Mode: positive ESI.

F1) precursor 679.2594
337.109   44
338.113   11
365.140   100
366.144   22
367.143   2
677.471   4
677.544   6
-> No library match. Candidate ion formulas, none certain: C33H43O15+, score 0.33; C31H44NaO15+, score 0.09. Retention time: 10.6 min.

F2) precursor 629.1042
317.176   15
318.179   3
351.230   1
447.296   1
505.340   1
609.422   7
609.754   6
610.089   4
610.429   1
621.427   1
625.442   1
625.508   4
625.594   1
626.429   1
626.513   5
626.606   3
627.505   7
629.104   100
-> Likely inorganic or metal-containing ion. This scan alone may not settle the call. Retention time: 10.6 min.

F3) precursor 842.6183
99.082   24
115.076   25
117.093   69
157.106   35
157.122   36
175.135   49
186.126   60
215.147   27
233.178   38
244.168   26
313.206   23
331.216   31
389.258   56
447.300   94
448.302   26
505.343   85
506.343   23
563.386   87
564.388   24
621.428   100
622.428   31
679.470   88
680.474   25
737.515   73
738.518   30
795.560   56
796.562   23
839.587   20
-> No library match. Formula: undetermined. By mass alone: 117.093 C6H13O2+, 99.082 C6H11O+. Retention time: 10.0 min.

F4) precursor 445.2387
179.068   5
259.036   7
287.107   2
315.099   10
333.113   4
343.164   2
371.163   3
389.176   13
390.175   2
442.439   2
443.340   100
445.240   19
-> Tentative composition C20H39NaO7P+. This scan alone may not settle the call. Much of the strong signal is not assigned to this ion. Retention time: 10.5 min.

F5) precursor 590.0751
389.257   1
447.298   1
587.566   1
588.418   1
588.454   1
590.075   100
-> Likely inorganic or metal-containing ion. This scan alone may not settle the call. Retention time: 10.2 min.

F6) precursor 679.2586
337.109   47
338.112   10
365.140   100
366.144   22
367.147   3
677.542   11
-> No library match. Candidate ion formulas, none certain: C33H43O15+, score 0.36. Retention time: 10.5 min.

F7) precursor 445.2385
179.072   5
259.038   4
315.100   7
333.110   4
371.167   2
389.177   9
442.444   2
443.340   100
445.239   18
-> Tentative composition C20H39NaO7P+. This scan alone may not settle the call. Much of the strong signal is not assigned to this ion. Retention time: 10.5 min.

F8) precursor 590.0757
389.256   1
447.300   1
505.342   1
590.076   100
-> Likely inorganic or metal-containing ion. This scan alone may not settle the call. Retention time: 10.3 min.

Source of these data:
Source: Homo sapiens
Mass spectrometer: impact
Material: Stool
Method: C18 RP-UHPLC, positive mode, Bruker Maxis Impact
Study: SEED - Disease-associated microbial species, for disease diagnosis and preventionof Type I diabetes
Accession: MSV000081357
